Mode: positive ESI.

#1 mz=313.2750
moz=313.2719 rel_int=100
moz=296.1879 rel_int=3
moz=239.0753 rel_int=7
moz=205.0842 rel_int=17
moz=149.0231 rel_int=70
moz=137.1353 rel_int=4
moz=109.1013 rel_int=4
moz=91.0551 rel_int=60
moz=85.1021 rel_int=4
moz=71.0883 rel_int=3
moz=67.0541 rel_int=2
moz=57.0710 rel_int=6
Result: The ion is C19H37O3+. May be an in-source fragment. It comes off at 8.4 min.

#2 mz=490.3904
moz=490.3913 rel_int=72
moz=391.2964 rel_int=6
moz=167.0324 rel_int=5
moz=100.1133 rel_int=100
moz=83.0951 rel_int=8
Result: The ion is C30H52NO4+. This scan alone may not settle the call. It comes off at 8.1 min.

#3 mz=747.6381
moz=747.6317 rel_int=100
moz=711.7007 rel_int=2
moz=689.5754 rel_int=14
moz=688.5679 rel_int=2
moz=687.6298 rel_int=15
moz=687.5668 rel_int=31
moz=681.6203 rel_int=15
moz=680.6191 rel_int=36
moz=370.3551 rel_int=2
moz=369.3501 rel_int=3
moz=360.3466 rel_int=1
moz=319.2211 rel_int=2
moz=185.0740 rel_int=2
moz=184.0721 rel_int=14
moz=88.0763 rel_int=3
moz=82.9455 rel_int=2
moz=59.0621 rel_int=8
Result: Ranked ion formulas (unconfirmed): C42H88N2O6P+, score 0.21. Fragments with one fitting formula: 88.0763 C4H10NO+. It comes off at 9.2 min.

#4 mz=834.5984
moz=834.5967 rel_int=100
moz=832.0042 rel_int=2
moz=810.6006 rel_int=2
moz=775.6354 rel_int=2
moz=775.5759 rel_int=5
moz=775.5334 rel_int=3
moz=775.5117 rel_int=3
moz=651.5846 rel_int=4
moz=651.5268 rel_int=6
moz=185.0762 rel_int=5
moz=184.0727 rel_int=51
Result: Probably PC 40:6, C48H84NO8P, as [M+H]+. It comes off at 8.1 min.
Annotated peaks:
m/z 834.5967 precursor
m/z 651.5846 C41H80O3P+ loss of C7H5NO5
m/z 184.0727 C5H15NO4P+

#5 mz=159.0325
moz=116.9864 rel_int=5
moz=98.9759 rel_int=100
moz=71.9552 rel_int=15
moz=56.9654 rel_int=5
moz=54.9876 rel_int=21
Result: Reads as inorganic or metal-containing ion. It comes off at 8.4 min.

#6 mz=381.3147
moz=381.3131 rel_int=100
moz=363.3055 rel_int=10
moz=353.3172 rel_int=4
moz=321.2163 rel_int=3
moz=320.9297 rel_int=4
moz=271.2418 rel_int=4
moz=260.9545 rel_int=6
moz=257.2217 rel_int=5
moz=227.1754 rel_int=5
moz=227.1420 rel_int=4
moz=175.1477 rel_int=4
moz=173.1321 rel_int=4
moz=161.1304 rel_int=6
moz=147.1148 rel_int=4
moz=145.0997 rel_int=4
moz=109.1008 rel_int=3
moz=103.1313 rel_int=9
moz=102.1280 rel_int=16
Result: Ion formula probably C27H41O+. It comes off at 9.0 min.

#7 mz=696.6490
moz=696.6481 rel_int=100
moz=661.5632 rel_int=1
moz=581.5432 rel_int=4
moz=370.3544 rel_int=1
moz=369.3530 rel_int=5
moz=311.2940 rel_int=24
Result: Ion formula probably C43H86NO5+. It comes off at 8.1 min.
Annotated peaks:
m/z 696.6481 precursor
m/z 369.3530 C27H45+
m/z 311.2940 C20H39O2+
Candidates, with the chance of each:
2-hydroxyethyl-methyl-bis(2-octadecanoyloxyethyl)azanium, CCCCCCCCCCCCCCCCCC(=O)OCC[N+](C)(CCO)CCOC(=O)CCCCCCCCCCCCCCCCC as [M]+ 41%
CCCCCCCCCCCCCCCCCC(=O)OCCN(CCCO)CCOC(=O)CCCCCCCCCCCCCCCCC as [M+H]+ 4%
other 55%

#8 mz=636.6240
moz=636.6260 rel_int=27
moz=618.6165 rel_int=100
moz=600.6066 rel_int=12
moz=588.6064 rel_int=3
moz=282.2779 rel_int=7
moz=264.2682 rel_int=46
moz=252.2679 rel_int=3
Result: Tentatively the lipid Cer 41:1;O2 (C41H81NO3, [M+H]+). It comes off at 8.7 min.
Annotated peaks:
m/z 636.6260 precursor
m/z 618.6165 C41H80NO2+ loss of H2O
m/z 600.6066 C41H78NO+ loss of 2 H2O
m/z 282.2779 C18H36NO+
m/z 264.2682 C18H34N+

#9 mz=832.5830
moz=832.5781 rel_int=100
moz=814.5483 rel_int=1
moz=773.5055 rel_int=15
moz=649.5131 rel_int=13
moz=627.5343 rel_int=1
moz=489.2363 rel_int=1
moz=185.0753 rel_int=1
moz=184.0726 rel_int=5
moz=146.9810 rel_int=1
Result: Ion C46H84NNaO8P+, likely [M+Na]+ of C46H84NO8P; structure open. Likely class: Glycerophospholipids. It comes off at 8.5 min.
Annotated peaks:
m/z 832.5781 precursor
m/z 773.5055 C43H75NaO8P+ loss of C3H9N
m/z 489.2363 C25H39NaO6P+

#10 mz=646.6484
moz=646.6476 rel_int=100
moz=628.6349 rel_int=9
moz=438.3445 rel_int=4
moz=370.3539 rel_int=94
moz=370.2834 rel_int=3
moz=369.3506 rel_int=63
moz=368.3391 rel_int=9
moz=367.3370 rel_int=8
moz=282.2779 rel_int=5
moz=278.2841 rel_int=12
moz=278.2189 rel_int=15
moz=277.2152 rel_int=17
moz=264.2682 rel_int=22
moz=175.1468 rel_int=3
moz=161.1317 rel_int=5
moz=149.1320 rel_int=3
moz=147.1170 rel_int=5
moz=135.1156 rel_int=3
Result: Ion formula probably C43H84NO2+. It comes off at 9.1 min.

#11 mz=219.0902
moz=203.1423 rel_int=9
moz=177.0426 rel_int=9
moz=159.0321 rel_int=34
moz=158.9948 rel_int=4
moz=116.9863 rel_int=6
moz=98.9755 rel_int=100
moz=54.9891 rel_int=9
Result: Reads as metal adduct ion. It comes off at 8.4 min.

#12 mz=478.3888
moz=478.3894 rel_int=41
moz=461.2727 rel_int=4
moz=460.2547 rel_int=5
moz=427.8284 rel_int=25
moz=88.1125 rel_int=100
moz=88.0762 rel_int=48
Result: Ion formula probably C29H52NO4+. It comes off at 8.8 min.
Annotated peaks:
m/z 478.3894 precursor
m/z 88.1125 C5H14N+
m/z 88.0762 C4H10NO+

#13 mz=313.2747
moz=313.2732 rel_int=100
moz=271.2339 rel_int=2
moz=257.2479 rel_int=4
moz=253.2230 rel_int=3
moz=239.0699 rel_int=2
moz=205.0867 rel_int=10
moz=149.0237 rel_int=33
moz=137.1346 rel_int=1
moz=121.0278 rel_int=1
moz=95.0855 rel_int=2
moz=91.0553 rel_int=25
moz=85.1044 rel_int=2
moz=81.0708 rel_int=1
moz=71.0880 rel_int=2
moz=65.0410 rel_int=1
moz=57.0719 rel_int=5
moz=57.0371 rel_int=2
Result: Fragments with one fitting formula: 95.0855 C7H11+, 91.0553 C7H7+. Commonly read as 91.0553 (benzyl or tropylium), though other structures fit. It comes off at 8.0 min.

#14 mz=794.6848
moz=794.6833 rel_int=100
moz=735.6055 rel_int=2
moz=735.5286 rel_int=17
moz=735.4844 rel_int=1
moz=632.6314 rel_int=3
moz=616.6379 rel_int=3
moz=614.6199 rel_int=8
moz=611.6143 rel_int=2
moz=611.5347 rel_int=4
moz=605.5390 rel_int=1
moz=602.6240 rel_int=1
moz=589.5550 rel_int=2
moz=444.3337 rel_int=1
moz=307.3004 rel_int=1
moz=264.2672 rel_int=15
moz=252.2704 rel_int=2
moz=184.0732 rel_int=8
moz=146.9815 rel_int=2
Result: Precursor loses C6H10O5 to 632.6314, C6H12O6 to 614.6199. It comes off at 8.4 min.

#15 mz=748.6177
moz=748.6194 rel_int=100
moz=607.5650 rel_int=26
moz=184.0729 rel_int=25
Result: Ion formula probably C42H87NO7P+. This scan alone may not settle the call. It comes off at 7.9 min.
Annotated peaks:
m/z 748.6194 precursor
m/z 607.5650 C39H75O4+ loss of C3H12NO3P
m/z 184.0729 C5H15NO4P+

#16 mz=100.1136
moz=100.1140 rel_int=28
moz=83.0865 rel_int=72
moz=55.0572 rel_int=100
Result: Precursor loses NH3 to 83.0865. Fragments with one fitting formula: 83.0865 C6H11+. It comes off at 8.4 min.

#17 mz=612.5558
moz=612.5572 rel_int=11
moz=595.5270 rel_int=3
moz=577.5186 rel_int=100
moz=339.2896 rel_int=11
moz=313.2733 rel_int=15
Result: Ion C37H74NO5+, likely [M+NH4]+ of C37H70O5; structure open. Likely class: Glycerolipids. It comes off at 8.1 min.
Annotated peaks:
m/z 612.5572 precursor
m/z 577.5186 C37H69O4+ loss of H2O + NH3
m/z 339.2896 C21H39O3+
m/z 313.2733 C19H37O3+

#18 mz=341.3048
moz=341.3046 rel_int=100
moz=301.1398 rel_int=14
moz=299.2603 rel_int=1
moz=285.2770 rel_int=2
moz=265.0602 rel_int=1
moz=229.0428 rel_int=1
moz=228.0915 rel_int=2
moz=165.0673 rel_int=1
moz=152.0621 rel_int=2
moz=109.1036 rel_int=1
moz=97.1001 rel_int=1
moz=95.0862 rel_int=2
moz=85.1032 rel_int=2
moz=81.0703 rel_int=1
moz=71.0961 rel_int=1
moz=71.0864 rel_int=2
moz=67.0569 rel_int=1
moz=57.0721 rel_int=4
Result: Ion formula probably C21H41O3+. It comes off at 8.9 min.

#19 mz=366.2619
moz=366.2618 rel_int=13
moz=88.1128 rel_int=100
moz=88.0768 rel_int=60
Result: Ion formula probably C21H36NO4+. This scan alone may not settle the call. It comes off at 8.0 min.
Annotated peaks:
m/z 366.2618 precursor
m/z 88.1128 C5H14N+
m/z 88.0768 C4H10NO+

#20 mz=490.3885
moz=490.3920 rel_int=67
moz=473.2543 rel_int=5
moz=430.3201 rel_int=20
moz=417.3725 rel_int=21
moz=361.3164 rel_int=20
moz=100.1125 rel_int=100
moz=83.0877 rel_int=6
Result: Ion formula probably C30H52NO4+. It comes off at 8.5 min.
Annotated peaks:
m/z 490.3920 precursor
m/z 417.3725 C28H49O2+ loss of C2H3NO2
m/z 100.1125 C6H14N+

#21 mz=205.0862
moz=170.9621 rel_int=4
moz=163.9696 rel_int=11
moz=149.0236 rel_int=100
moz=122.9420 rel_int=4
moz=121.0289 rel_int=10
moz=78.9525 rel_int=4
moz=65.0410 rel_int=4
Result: Likely Monobutyl phthalate, CCCCOC(=O)c1ccccc1C(=O)O or a close isomer (C12H14O4, [M+H-H2O]+). Likely class: Benzene and substituted derivatives. It comes off at 8.4 min.
Annotated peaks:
m/z 149.0236 C8H5O3+ loss of C4H8
m/z 121.0289 C7H5O2+ loss of C5H8O
Candidates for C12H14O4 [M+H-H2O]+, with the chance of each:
Monobutyl phthalate, CCCCOC(=O)c1ccccc1C(=O)O 39%
other 61%

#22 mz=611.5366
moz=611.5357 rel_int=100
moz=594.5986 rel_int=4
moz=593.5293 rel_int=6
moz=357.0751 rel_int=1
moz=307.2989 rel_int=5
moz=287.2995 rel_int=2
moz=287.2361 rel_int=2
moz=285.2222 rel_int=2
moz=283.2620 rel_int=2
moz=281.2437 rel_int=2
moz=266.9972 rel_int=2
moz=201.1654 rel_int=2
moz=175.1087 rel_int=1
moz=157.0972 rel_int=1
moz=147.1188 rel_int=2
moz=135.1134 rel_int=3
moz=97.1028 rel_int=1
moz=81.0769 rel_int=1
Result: Precursor loses H2O to 593.5293. It comes off at 8.9 min.

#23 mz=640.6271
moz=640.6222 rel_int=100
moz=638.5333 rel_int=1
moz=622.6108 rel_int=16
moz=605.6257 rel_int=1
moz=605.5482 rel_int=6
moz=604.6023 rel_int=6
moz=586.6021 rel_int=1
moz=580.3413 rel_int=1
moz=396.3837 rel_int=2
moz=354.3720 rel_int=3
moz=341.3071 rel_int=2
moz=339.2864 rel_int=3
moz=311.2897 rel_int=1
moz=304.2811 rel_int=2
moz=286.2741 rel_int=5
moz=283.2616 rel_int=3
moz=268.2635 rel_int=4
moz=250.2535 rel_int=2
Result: Ion formula probably C40H82NO4+. This scan alone may not settle the call. It comes off at 8.4 min.
Annotated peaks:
m/z 640.6222 precursor
m/z 622.6108 C40H80NO3+ loss of H2O
m/z 604.6023 C40H78NO2+ loss of 2 H2O
m/z 396.3837 C25H50NO2+
m/z 354.3720 C23H48NO+
m/z 339.2864 C21H39O3+
m/z 286.2741 C17H36NO2+
m/z 283.2616 C18H35O2+
m/z 268.2635 C17H34NO+
m/z 250.2535 C17H32N+

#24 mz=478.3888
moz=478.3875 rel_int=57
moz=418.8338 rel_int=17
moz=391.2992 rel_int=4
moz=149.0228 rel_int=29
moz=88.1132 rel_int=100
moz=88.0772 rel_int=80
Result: Ion formula probably C29H52NO4+. It comes off at 8.1 min.
Annotated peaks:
m/z 478.3875 precursor
m/z 149.0228 C8H5O3+
m/z 88.1132 C5H14N+

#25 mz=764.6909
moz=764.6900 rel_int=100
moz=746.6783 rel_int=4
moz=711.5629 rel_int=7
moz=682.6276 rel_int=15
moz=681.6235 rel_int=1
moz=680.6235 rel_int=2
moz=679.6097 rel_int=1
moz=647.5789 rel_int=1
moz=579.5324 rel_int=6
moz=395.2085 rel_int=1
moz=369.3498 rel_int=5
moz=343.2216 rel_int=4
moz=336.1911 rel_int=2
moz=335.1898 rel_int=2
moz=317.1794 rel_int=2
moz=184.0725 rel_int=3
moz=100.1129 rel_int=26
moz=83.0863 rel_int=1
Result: Precursor loses H2O to 746.6783. Fragments with one fitting formula: 100.1129 C6H14N+, 83.0863 C6H11+. It comes off at 9.3 min.

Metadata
Organism: Ovis aries
Dose: low
Material: plasma
Treatment: gestational BPA
Dataset: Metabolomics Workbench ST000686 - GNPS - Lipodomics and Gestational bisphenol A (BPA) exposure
Keywords: Metabolomics Workbench, ST000686, MS analysis
Repository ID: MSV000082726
